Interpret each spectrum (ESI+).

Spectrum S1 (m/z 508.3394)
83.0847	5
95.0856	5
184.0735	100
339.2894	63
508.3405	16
Tentatively the lipid LPC 17:1 (C25H50NO7P, [M+H]+). Elutes at 12.3 min.
Fragment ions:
83.0847 = C6H11+
95.0856 = C7H11+
184.0735 = C5H15NO4P+
339.2894 = C21H39O3+
508.3405 = C25H51NO7P+ precursor

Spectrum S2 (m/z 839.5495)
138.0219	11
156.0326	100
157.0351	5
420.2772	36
Tentative composition C42H83N2O10S2+. Elutes at 12.0 min.
Fragment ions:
138.0219 = C3H8NO3S+
156.0326 = C3H10NO4S+
Chance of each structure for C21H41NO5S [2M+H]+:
12% CCCCCCCCC=CCCCCCCCC(=O)NCC(O)CS(=O)(=O)O (in silico)
88% not listed

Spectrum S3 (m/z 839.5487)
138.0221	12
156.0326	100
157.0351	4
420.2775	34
Tentative composition C42H83N2O10S2+. Elutes at 12.0 min.
Fragment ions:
138.0221 = C3H8NO3S+
156.0326 = C3H10NO4S+
Chance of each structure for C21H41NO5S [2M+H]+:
12% CCCCCCCCC=CCCCCCCCC(=O)NCC(O)CS(=O)(=O)O (in silico)
88% not listed

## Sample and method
Sample origin: Thalassobius
Acquired on: impact II
Medium: agar
Strain: Cn-5-15
Extract: Lyophilized
Title: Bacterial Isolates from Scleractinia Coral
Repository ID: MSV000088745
